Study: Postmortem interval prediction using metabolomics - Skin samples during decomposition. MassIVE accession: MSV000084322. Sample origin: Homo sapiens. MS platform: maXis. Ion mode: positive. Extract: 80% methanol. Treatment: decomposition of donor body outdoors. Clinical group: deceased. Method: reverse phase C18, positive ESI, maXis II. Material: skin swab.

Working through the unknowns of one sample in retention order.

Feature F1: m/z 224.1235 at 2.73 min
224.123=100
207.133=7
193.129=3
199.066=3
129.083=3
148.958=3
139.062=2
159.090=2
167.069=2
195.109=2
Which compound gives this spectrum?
Ion formula probably C10H19NNaO3+. Another ion of the same compound would help confirm this.

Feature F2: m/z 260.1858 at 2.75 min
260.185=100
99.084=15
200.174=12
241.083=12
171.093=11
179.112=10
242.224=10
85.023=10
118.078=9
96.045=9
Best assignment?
Unknown.

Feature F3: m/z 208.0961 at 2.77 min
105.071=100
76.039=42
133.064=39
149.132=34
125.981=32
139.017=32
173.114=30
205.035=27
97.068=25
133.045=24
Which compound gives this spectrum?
Ion formula probably C11H14NO3+.

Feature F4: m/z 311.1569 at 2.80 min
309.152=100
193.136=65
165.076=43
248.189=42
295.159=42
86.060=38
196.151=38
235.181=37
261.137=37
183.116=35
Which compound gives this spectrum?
Fragments with one fitting formula: 86.060 C4H8NO+.

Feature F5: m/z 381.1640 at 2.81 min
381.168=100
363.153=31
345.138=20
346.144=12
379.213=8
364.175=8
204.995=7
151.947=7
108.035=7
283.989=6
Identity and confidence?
Losses from the precursor: H2O to 363.153.

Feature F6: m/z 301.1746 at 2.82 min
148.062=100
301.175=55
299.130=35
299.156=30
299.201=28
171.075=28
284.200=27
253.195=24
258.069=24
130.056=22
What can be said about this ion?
Not annotated.

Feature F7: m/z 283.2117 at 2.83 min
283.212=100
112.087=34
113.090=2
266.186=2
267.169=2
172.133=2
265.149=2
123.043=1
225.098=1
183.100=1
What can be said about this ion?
Ion formula probably C14H27N4O2+.
Peak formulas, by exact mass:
  m/z 112.087 C5H10N3+ (C9H17NO2 lost)
  m/z 172.133 C9H18NO2+ (C5H9N3 lost)
  m/z 266.186 C14H24N3O2+ (NH3 lost)
  m/z 283.212 C14H27N4O2+ precursor

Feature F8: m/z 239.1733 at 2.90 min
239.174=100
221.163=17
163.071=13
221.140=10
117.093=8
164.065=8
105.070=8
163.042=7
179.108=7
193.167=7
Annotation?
Losses from the precursor: H2O to 221.163, CH2O2 to 193.167. Fragments with one fitting formula: 105.070 C8H9+.

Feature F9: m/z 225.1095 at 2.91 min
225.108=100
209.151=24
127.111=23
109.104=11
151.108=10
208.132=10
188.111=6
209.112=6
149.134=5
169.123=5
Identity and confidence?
Unknown.

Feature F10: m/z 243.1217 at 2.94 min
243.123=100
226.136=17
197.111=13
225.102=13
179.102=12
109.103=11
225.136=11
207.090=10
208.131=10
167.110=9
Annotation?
Ion formula probably C12H19O5+. This scan alone may not settle the call.

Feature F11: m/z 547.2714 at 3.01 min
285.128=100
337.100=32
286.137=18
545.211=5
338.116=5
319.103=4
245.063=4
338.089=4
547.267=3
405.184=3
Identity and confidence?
C24H44NaO12+; most likely C12H22O6 as [2M+Na]+. No structure assigned. Another ion of the same compound would help confirm this.

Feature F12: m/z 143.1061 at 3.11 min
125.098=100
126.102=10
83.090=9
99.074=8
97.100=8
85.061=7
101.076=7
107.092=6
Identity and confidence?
C8H15O2+; most likely C8H14O2 as [M+H]+. No structure assigned. This scan alone may not settle the call.
Peak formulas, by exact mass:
  m/z 97.100 C7H13+ (CH2O2 lost)
  m/z 125.098 C8H13O+ (H2O lost)
Chance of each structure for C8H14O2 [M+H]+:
  gamma-Octanolactone, CCCCC1CCC(=O)O1: 9%
  3,6-Octanedione, CCC(=O)CCC(=O)CC: 4%
  6-methylheptane-2,5-dione, CC(=O)CCC(=O)C(C)C: 3%
  3-methylheptane-2,6-dione, CC(=O)CCC(C)C(C)=O: 3%
  2,5-Octanedione, CCCC(=O)CCC(C)=O: 3%
  something else: 78%

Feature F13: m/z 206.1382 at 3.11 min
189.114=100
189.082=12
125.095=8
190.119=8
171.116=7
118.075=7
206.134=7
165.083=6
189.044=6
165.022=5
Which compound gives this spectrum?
[M+NH4]+ of C9H16O4, probably Azelaic acid, O=C(O)CCCCCCCC(=O)O. Likely class: Fatty Acyls. This scan alone may not settle the call.
Peak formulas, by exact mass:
  m/z 125.095 C8H13O+ (CH7NO3 lost)
  m/z 189.114 C9H17O4+ (NH3 lost)
Chance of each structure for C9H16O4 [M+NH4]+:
  Azelaic acid, O=C(O)CCCCCCCC(=O)O: 80%
  something else: 20%

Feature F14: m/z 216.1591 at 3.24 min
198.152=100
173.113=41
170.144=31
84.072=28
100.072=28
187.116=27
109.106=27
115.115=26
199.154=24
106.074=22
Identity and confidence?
Not annotated.

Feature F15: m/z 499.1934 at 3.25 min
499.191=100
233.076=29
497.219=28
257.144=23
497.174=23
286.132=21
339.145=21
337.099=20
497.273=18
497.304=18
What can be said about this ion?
Ion formula C25H32NaO9+; adduct and structure open. Another ion of the same compound would help confirm this.
